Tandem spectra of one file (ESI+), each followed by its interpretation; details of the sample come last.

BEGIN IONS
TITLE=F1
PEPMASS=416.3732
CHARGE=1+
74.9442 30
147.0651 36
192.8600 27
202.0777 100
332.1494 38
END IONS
Tentative composition C24H50NO4+. tR 409 s. CE 25.

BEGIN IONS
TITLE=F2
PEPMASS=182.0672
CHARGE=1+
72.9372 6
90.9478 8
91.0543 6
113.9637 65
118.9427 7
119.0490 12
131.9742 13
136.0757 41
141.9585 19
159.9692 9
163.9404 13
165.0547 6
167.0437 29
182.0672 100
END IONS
Tentative composition C6H8N5O2+. This spectrum alone may not be enough to confirm it. tR 420 s. CE 25.

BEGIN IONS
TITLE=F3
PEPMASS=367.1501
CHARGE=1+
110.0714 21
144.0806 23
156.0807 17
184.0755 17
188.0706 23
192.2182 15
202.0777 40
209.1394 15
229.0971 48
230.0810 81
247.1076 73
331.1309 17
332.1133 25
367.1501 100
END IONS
Tentative composition C17H23N2O7+. tR 394 s. CE 25.
Peaks:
- 144.0806: C10H10N+
- 156.0807: C11H10N+
- 184.0755: C12H10NO+
- 188.0706: C11H10NO2+
- 229.0971: C13H13N2O2+
- 230.0810: C13H12NO3+
- 247.1076: C13H15N2O3+
- 332.1133: C17H18NO6+ (loss of H2O + NH3)
- 367.1501: C17H23N2O7+ precursor
Chance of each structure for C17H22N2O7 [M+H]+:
- Tryptophan 2-C-mannoside, NC(Cc1c(C2OC(CO)C(O)C(O)C2O)[nH]c2ccccc12)C(=O)O 0.22
- none of these 0.78

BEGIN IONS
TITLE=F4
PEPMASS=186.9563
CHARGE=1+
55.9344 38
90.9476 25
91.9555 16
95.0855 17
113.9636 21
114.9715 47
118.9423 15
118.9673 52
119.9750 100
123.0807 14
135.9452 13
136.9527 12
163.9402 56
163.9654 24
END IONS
Reads as inorganic or metal-containing ion. tR 439 s. CE 25.

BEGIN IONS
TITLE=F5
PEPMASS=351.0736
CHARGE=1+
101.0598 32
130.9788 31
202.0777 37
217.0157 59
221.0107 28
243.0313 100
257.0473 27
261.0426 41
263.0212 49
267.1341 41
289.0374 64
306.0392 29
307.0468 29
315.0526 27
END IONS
Losses from the precursor: 2 H2O to 315.0526. Low-mass fragments fit 101.0598 C5H9O2+. Formula: undetermined. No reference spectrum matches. tR 412 s. CE 25.

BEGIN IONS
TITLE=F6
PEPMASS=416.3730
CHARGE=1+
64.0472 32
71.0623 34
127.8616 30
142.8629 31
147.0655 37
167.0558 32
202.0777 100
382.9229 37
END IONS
Tentative composition C24H50NO4+. Some main peaks are unassigned, so the spectrum may be mixed. tR 401 s. CE 25.

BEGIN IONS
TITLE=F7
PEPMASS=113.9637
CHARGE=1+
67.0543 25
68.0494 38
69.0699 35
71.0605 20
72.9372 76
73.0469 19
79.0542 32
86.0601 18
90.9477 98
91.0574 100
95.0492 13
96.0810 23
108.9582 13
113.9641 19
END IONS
Formula: undetermined. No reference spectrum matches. tR 455 s. CE 25.

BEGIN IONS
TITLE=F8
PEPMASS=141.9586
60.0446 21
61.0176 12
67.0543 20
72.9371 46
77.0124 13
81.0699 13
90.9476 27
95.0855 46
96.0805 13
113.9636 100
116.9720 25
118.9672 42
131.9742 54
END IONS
Reads as inorganic or metal-containing ion. tR 437 s. CE 25.

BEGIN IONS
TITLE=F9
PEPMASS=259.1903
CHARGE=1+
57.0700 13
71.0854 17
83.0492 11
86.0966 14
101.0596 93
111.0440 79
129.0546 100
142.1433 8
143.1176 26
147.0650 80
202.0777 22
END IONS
Low-mass fragments fit 147.0650 C6H11O4+, 129.0546 C6H9O3+, 101.0596 C5H9O2+, 86.0966 C5H12N+, 83.0492 C5H7O+, 71.0854 C5H11+, 57.0700 C4H9+. Formula: undetermined. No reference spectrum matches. tR 438 s. CE 25.

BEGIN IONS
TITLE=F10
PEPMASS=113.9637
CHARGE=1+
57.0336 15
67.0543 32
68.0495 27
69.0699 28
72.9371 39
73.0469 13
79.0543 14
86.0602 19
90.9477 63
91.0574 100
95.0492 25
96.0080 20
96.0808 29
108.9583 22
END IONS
Formula: undetermined. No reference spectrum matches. tR 410 s. CE 25.

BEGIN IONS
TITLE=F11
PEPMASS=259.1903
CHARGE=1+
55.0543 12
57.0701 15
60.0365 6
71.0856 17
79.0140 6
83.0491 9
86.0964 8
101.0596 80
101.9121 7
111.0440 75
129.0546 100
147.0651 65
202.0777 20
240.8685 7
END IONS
[M+H]+ of C14H26O4; probably Mono(2-ethylhexyl) adipate, CCCCC(CC)COC(=O)CCCCC(=O)O or a near isomer. Likely class: Fatty Acyls. tR 455 s. CE 25.
Peaks:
- 55.0543: C4H7+
- 57.0701: C4H9+
- 71.0856: C5H11+
- 83.0491: C5H7O+
- 101.0596: C5H9O2+
- 111.0440: C6H7O2+
- 129.0546: C6H9O3+
- 147.0651: C6H11O4+
Chance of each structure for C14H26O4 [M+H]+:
- Mono(2-ethylhexyl) adipate, CCCCC(CC)COC(=O)CCCCC(=O)O 0.20
- Diisobutyl adipate, CC(C)COC(=O)CCCCC(=O)OCC(C)C 0.04
- none of these 0.76

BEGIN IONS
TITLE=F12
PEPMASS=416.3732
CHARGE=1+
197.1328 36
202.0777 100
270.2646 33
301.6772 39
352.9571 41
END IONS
Tentative composition C24H50NO4+. tR 393 s. CE 25.

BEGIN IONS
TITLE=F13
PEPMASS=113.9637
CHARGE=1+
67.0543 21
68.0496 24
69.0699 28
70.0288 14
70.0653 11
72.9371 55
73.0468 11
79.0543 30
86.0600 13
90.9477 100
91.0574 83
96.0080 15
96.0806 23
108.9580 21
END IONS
Formula: undetermined. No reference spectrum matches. tR 445 s. CE 25.

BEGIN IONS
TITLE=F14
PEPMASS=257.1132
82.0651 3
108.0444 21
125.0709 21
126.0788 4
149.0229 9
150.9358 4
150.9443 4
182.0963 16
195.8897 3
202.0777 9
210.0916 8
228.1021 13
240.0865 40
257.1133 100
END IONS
[M+H]+ of C11H16N2O5; best candidate, uncertain: 1-(beta-Ribofuranosyl)-1,4-dihydronicotinamide, NC(=O)C1=CN(C2OC(CO)C(O)C2O)C=CC1. tR 392 s. CE 25.
Peaks:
- 82.0651: C5H8N+
- 108.0444: C6H6NO+
- 125.0709: C6H9N2O+
- 149.0229: C8H5O3+
- 240.0865: C11H14NO5+ (loss of NH3)
- 257.1133: C11H17N2O5+ precursor
Chance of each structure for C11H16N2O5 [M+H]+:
- 1-(beta-Ribofuranosyl)-1,4-dihydronicotinamide, NC(=O)C1=CN(C2OC(CO)C(O)C2O)C=CC1 0.53
- NC(=O)C1=CN(C2(O)COC(CO)C2O)C=CC1 0.04
- none of these 0.43

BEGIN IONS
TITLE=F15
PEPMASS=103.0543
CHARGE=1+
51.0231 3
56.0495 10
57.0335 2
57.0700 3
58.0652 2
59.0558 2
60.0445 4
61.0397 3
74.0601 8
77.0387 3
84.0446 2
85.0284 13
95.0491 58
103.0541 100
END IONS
Tentative composition C8H7+. Possibly formed in the source. tR 420 s. CE 25.

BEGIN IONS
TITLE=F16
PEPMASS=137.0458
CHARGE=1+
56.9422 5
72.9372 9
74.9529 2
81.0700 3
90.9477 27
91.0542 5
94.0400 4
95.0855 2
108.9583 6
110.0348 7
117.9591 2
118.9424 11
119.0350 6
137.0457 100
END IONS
Tentative composition C5H5N4O+. tR 447 s. CE 25.

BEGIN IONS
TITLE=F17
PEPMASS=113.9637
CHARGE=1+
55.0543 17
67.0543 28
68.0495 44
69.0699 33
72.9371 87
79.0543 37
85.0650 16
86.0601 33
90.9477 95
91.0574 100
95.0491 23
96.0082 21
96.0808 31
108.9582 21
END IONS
Formula: undetermined. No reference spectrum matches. tR 392 s. CE 25.

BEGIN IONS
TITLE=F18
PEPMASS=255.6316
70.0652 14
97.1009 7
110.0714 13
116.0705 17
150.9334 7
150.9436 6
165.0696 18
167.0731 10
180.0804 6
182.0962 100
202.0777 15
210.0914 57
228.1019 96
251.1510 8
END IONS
Formula: undetermined. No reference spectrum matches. The spectrum may be mixed. tR 409 s. CE 25.

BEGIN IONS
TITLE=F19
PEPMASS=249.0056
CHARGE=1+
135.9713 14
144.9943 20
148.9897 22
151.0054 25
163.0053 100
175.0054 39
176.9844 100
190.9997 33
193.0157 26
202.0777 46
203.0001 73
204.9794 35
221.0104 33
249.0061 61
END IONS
Losses from the precursor: CO to 221.0104, CH2O2 to 203.0001, C2H2O3 to 175.0054, C3H2O3 to 163.0053. Ranked ion formulas (unconfirmed): C11H6ClN2O3+ (score 0.08, explains 79%). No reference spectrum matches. tR 406 s. CE 25.

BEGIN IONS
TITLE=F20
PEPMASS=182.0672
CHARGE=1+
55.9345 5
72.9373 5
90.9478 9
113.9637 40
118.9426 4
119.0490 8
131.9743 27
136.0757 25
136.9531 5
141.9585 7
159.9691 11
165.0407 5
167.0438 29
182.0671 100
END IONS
Tentative composition C6H8N5O2+. This spectrum alone may not be enough to confirm it. tR 437 s. CE 25.

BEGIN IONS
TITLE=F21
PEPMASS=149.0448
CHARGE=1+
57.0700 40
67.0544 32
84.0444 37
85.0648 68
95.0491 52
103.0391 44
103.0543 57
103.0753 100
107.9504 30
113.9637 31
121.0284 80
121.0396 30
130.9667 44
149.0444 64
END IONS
Losses from the precursor: CH2O2 to 103.0391. Low-mass fragments fit 103.0391 C4H7O3+, 95.0491 C6H7O+, 84.0444 C4H6NO+. Possible markers: 84.0444 (glutamate or glutamine fragment). Formula: undetermined. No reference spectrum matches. The spectrum may be mixed. tR 409 s. CE 25.

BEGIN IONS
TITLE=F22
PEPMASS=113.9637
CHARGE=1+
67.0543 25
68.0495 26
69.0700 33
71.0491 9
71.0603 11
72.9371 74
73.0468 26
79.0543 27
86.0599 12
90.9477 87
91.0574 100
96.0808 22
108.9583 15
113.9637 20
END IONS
Formula: undetermined. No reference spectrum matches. tR 436 s. CE 25.

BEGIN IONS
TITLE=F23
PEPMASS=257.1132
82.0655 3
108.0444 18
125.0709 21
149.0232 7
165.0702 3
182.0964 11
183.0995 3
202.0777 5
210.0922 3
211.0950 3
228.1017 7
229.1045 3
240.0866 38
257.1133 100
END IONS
[M+H]+ of C11H16N2O5; best candidate, uncertain: 1-(beta-Ribofuranosyl)-1,4-dihydronicotinamide, NC(=O)C1=CN(C2OC(CO)C(O)C2O)C=CC1. tR 408 s. CE 25.
Peaks:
- 82.0655: C5H8N+
- 108.0444: C6H6NO+
- 125.0709: C6H9N2O+
- 149.0232: C8H5O3+
- 240.0866: C11H14NO5+ (loss of NH3)
- 257.1133: C11H17N2O5+ precursor
Chance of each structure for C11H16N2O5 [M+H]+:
- 1-(beta-Ribofuranosyl)-1,4-dihydronicotinamide, NC(=O)C1=CN(C2OC(CO)C(O)C2O)C=CC1 0.55
- NC(=O)C1=CN(C2(O)COC(CO)C2O)C=CC1 0.04
- none of these 0.41

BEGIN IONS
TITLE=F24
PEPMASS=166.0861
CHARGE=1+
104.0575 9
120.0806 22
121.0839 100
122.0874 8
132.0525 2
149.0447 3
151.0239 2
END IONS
Ion formula C9H12NO2+; adduct and structure open. Some main peaks are unassigned, so the spectrum may be mixed. tR 427 s. CE 25.

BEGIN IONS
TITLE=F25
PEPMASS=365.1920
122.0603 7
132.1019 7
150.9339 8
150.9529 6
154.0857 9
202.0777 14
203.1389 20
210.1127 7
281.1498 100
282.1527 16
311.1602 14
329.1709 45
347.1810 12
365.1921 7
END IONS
C15H29N2O8+; most likely C15H28N2O8 as [M+H]+. No structure assigned. tR 403 s. CE 25.
Peaks:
- 122.0603: C7H8NO+
- 132.1019: C6H14NO2+
- 154.0857: C8H12NO2+
- 203.1389: C9H19N2O3+
- 281.1498: C14H21N2O4+ (loss of CH8O4)
- 311.1602: C15H23N2O5+ (loss of 3 H2O)
- 329.1709: C15H25N2O6+ (loss of 2 H2O)
- 347.1810: C15H27N2O7+ (loss of H2O)
- 365.1921: C15H29N2O8+ precursor

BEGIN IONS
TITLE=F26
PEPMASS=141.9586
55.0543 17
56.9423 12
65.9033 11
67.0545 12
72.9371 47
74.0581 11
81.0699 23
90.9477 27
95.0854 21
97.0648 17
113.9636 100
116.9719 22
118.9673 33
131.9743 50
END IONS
Reads as inorganic or metal-containing ion. tR 399 s. CE 25.

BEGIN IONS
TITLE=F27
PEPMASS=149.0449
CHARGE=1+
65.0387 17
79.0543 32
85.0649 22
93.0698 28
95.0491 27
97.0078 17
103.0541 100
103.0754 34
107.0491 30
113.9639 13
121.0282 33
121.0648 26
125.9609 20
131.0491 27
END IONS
Low-mass fragments fit 95.0491 C6H7O+, 79.0543 C6H7+. Formula: undetermined. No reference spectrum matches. The spectrum may be mixed. tR 418 s. CE 25.

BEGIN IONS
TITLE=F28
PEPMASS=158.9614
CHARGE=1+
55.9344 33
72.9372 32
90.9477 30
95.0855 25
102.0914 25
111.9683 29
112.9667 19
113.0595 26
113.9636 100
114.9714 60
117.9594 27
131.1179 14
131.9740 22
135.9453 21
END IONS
Reads as inorganic or metal-containing ion. tR 429 s. CE 25.

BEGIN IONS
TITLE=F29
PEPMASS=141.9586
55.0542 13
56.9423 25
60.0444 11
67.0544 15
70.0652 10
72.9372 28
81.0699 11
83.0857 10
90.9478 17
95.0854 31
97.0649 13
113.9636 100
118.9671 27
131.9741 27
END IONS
Reads as inorganic or metal-containing ion. tR 446 s. CE 25.

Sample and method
Species: Homo sapiens
MS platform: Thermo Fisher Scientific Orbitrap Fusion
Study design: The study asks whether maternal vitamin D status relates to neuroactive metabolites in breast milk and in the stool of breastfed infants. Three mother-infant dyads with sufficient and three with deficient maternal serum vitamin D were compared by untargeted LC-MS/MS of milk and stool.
This injection: extract: methanol; material: infant stool; clinical group: maternal vitamin D deficient (25-D <20 ng/mL); chromatography: Reversed phase; Phenomenex Luna C18 (100 mm x 1 mm, 3-micron, 100 angstrom Pore); vitamin d status: Low
Dataset: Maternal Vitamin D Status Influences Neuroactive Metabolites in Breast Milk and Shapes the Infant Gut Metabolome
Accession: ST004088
